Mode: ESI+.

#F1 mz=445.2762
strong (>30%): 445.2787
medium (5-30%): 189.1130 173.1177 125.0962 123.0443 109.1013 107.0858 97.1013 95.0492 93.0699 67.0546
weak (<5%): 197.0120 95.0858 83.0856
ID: Fragments with one fitting formula: 173.1177 C9H17O3+, 125.0962 C8H13O+, 123.0443 C7H7O2+, 109.1013 C8H13+, 107.0858 C8H11+, 97.1013 C7H13+, 95.0858 C7H11+, 95.0492 C6H7O+, 93.0699 C7H9+, 83.0856 C6H11+, 67.0546 C5H7+. Formula: undetermined. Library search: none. Retention time: 259 s.

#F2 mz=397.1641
strong (>30%): 397.1663 [precursor] 245.1172 [C15H17O3+] 189.1123 [C9H17O4+] 175.0392 [C10H7O3+] 125.0962 [C8H13O+] 97.1012 [C7H13+]
medium (5-30%): 327.0873 [C18H15O6+ (loss of C5H10)] 227.1286 [C12H19O4+] 171.1019 [C9H15O3+] 123.0439 [C7H7O2+] 107.0854 [C8H11+] 83.0856 [C6H11+] 67.0547 [C5H7+] 55.0547 [C4H7+]
ID: Best ion formula, uncertain: C23H25O6+. Estimated probability 0.56. Retention time: 271 s.

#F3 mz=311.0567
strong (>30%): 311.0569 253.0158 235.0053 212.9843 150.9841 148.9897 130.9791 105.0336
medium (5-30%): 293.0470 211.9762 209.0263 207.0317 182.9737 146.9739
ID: Precursor loses H2O to 293.0470. Formula: undetermined. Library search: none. Retention time: 255 s.

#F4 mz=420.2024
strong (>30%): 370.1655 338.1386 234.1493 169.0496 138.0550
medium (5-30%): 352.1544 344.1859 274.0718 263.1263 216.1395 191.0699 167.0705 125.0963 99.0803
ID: Fragments with one fitting formula: 138.0550 C7H8NO2+, 125.0963 C8H13O+, 99.0803 C6H11O+. Formula: undetermined. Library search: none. Retention time: 239 s.

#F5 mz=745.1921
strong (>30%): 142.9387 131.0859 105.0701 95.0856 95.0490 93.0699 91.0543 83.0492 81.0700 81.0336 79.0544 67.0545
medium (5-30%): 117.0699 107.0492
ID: Fragments with one fitting formula: 131.0859 C10H11+, 117.0699 C9H9+, 107.0492 C7H7O+, 105.0701 C8H9+, 95.0856 C7H11+, 95.0490 C6H7O+, 93.0699 C7H9+, 91.0543 C7H7+, 83.0492 C5H7O+, 81.0700 C6H9+, 81.0336 C5H5O+, 79.0544 C6H7+, 67.0545 C5H7+. Commonly read as 91.0543 (benzyl or tropylium), though other structures fit. Candidate ion formulas, none certain: C30H37N2O20+ 0.27; C42H33O13+ 0.21; C33H38NaO18+ 0.15. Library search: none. Retention time: 246 s.

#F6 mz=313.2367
strong (>30%): 277.2165 [C18H29O2+ (loss of 2 H2O)] 140.1070 125.0960 [C8H13O+] 123.0804 [C8H11O+] 121.1015 [C9H13+] 119.0853 [C9H11+] 109.1012 [C8H13+] 107.0856 [C8H11+] 98.0965 95.0856 [C7H11+] 93.0700 [C7H9+] 81.0701 [C6H9+] 72.0811 67.0546 [C5H7+]
ID: Ion C18H33O4+, likely [M+H]+ of C18H32O4; structure open. Estimated probability 0.75. Retention time: 267 s.

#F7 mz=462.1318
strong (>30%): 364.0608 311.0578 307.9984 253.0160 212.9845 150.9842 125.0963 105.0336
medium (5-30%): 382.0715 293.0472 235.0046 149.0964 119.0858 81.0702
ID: Candidate ion formulas, none certain: C21H24N3O7S+ 0.57. If right, neutral C21H23N3O7S, [M+H]+. Under C21H24N3O7S+: fragment formulas: 382.0715 C15H16N3O7S+, 364.0608 C15H14N3O6S+, 311.0578 C14H15O6S+, 293.0472 C14H13O5S+, 212.9845 C8H5O5S+, 149.0964 C10H13O+, 125.0963 C8H13O+, 119.0858 C9H11+, 105.0336 C7H5O+, 81.0702 C6H9+. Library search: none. Retention time: 260 s.

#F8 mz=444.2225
strong (>30%): 163.0752 [C10H11O2+] 149.0599 [C9H9O2+]
medium (5-30%): 163.1121 [C11H15O+] 159.0653 [C7H11O4+] 125.0964 [C8H13O+] 123.0441 [C7H7O2+] 121.1013 [C9H13+] 107.0857 [C8H11+] 105.0337 [C7H5O+] 95.0858 [C7H11+] 89.0601 [C4H9O2+] 79.0542 [C6H7+] 74.0603 59.0495 [C3H7O+]
ID: Best ion formula, uncertain: C21H34NO9+. A better scan would help confirm this. Estimated probability 0.84. Retention time: 288 s.

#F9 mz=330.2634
strong (>30%): 158.1541 [C9H20NO+]
medium (5-30%): 311.0572 295.2270 [C18H31O3+ (loss of H2O + NH3)] 253.0158 156.1748 [C10H22N+] 130.9794 105.0336 [C7H5O+] 83.0857 [C6H11+] 81.0700 [C6H9+]
weak (<5%): 330.2637 [precursor] 312.0609 123.1170 [C9H15+]
ID: Ion C18H36NO4+, likely [M+H]+ of C18H35NO4; structure open. Estimated probability 0.74. Retention time: 253 s.

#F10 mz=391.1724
strong (>30%): 391.1713 [precursor] 235.0943 [C11H16NaO4+] 233.0787 [C11H14NaO4+]
medium (5-30%): 373.1968 290.2109 275.1254 [C14H20NaO4+] 149.0232 [C8H5O3+] 135.0804 [C9H11O+] 123.0804 [C8H11O+] 121.1011 [C9H13+] 109.0655 [C7H9O+] 99.0438 [C5H7O2+] 95.0856 [C7H11+] 93.0699 [C7H9+]
ID: Best ion formula, uncertain: C19H28NaO7+. Estimated probability 0.81. Retention time: 242 s.

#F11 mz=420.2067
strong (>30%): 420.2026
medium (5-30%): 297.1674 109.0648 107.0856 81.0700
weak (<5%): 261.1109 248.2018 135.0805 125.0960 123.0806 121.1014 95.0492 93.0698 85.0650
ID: Best ion formula, uncertain: C21H32NaO7+. The selected precursor is its M+1 isotope peak. Estimated probability 0.53. Retention time: 282 s.

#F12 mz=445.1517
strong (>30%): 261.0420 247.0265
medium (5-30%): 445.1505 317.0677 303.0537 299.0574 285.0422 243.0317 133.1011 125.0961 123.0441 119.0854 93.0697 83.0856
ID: Fragments with one fitting formula: 133.1011 C10H13+, 125.0961 C8H13O+, 123.0441 C7H7O2+, 119.0854 C9H11+, 93.0697 C7H9+, 83.0856 C6H11+. Candidate ion formulas, none certain: C20H29O9S+ 0.25. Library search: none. Retention time: 249 s.

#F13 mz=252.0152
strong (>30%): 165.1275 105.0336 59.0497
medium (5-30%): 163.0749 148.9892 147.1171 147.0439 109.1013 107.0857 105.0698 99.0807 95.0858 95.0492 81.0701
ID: Formula: undetermined. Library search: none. Retention time: 255 s.

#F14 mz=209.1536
strong (>30%): 209.1526 [precursor] 177.0547 151.1119 [C10H15O+ (loss of C3H6O)] 149.0598 125.0597 [C7H9O2+ (loss of C6H12)] 123.0804 [C8H11O+ (loss of C5H10O)] 121.1011 [C9H13+ (loss of C4H8O2)] 121.0649 [C8H9O+ (loss of C5H12O)] 107.0855 [C8H11+] 106.0413 [C7H6O+•] 95.0855 [C7H11+] 93.0699 [C7H9+] 71.0495 [C4H7O+] 69.0338 [C4H5O+]
ID: Ion C13H21O2+, likely [M+H]+ of C13H20O2; structure open. Estimated probability 0.91. Retention time: 243 s.

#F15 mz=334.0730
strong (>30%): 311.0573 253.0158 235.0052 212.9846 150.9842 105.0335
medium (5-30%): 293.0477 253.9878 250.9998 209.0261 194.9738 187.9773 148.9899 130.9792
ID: Probably not a sample metabolite as such: iron adduct ion, FeC15H20NO4+. Estimated probability 0.58. Retention time: 260 s.

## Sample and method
Instrument: Q Exactive
Study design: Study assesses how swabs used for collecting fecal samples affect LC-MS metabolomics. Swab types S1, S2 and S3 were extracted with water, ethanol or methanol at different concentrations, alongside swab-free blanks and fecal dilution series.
Method: C18 RP-UHPLC Q Exactive positive
Run type: blank
Title: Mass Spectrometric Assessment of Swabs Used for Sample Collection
Keywords: Swab, metabolomics, GNPS, feces
